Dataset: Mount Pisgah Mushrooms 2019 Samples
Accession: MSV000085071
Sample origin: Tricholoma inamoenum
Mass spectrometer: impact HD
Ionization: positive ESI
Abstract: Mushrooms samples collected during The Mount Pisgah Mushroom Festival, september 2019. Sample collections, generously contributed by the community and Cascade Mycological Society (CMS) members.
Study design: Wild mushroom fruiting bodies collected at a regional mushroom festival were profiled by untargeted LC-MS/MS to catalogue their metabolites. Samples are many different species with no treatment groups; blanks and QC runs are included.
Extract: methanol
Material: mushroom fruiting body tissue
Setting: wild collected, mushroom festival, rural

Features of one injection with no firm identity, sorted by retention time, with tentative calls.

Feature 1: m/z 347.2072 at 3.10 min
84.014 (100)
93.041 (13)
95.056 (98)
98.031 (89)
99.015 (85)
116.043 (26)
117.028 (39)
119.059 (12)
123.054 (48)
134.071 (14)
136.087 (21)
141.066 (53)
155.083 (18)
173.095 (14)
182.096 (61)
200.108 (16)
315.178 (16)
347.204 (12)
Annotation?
Small ions: 141.066 C6H9N2O2+, 136.087 C7H10N3+, 134.071 C7H8N3+.

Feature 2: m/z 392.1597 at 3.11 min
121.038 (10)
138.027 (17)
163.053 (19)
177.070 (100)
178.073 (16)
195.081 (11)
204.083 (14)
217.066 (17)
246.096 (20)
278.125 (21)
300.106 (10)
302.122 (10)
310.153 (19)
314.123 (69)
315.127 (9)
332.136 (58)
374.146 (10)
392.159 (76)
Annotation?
Candidate ion formulas, none certain: C20H21F3N3O2+ 0.44.

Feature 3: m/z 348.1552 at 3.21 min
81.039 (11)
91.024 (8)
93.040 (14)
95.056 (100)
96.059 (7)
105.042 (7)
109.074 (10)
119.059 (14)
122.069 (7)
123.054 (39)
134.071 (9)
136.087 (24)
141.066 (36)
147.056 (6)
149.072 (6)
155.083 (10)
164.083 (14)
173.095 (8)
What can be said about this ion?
Small ions: 134.071 C7H8N3+.

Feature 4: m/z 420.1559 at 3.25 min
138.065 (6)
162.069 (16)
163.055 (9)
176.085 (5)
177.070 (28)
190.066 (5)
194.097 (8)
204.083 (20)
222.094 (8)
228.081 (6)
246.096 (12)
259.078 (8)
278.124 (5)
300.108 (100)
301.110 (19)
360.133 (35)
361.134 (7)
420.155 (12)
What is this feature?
Mass differences fit C2H4O2 to 360.133. Candidate ion formulas, none certain: C21H21F3N3O3+ 0.58. The first would be C21H20F3N3O3 as [M+H]+. If C21H21F3N3O3+: fragments: 360.133 C19H17F3N3O+, 259.078 C15H12FO3+, 228.081 C17H10N+, 222.094 C9H14F2NO3+, 177.070 C14H9+.

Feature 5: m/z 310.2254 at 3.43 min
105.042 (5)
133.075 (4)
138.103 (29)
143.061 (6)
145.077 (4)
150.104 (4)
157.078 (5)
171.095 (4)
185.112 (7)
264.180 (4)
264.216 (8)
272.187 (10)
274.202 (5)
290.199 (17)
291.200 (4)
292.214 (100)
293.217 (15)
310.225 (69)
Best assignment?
Mass differences fit H2O to 292.214. Small ions: 138.103 C7H12N3+.

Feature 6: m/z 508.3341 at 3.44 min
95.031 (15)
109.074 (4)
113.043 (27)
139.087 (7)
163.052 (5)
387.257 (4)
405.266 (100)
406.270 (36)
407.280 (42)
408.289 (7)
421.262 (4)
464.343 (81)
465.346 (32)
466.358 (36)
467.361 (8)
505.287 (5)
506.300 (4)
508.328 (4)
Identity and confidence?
Mass differences fit CO2 to 464.343. Small ions: 139.087 C7H11N2O+.

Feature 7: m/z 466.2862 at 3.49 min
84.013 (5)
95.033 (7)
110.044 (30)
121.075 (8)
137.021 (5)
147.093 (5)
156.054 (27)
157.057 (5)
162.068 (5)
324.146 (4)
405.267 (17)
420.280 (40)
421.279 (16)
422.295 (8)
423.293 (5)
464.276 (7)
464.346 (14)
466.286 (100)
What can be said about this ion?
Mass differences fit CO2 to 422.295, CH2O2 to 420.280. Small ions: 121.075 C7H9N2+.

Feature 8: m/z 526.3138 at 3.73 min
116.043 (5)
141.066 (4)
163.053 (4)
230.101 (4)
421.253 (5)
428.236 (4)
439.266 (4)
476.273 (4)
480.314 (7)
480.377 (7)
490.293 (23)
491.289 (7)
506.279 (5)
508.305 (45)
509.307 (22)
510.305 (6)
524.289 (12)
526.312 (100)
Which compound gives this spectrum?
Mass differences fit 2 H2O to 490.293. Small ions: 141.066 C6H9N2O2+.

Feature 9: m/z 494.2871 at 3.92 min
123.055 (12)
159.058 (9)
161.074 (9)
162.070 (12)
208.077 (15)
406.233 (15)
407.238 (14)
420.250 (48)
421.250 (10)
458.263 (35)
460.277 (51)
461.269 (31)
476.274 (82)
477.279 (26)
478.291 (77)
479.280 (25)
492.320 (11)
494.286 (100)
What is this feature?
Mass differences fit H2O to 476.274, 2 H2O to 458.263.

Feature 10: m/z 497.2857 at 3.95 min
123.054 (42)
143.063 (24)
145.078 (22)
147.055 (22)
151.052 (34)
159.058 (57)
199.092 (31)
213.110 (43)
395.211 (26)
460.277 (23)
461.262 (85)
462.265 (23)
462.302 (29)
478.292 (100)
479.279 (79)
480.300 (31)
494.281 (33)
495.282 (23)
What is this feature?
Mass differences fit 2 H2O to 461.262.

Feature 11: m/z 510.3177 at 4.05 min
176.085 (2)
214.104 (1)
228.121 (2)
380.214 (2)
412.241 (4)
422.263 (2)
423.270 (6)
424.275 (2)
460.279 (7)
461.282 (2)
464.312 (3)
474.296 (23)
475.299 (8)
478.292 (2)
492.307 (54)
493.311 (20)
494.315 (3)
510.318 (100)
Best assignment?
Mass differences fit H2O to 492.307, 2 H2O to 474.296.

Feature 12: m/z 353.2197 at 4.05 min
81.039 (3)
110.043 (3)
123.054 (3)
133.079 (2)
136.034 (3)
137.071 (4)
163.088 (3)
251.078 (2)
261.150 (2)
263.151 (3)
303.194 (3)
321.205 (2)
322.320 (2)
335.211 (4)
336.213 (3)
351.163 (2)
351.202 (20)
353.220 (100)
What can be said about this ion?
Best ion formula, uncertain: C20H30N2NaO2+. A better scan would help confirm this.

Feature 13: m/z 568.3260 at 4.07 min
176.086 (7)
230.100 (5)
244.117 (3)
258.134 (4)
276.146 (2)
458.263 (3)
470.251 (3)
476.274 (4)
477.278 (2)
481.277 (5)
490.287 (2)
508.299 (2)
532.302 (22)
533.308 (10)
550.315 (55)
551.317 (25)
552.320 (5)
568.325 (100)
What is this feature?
Mass differences fit H2O to 550.315, 2 H2O to 532.302. Peaks explained: 550.315 C31H45NNaO6+, 230.100 C8H17NNaO5+. Best ion formula, uncertain: C31H47NNaO7+. Confidence 0.58.

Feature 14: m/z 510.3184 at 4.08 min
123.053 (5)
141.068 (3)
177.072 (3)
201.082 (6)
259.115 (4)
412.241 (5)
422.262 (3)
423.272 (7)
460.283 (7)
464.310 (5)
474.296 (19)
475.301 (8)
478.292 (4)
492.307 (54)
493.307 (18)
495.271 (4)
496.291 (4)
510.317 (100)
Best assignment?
Mass differences fit H2O to 492.307, 2 H2O to 474.296.

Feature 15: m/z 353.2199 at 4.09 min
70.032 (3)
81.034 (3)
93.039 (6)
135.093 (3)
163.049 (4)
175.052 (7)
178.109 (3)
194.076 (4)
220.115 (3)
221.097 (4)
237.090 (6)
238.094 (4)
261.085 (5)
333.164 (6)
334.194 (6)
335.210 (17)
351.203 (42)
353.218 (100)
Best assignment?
Mass differences fit H2O to 335.210. Best ion formula, uncertain: C20H30N2NaO2+. A better scan would help confirm this.
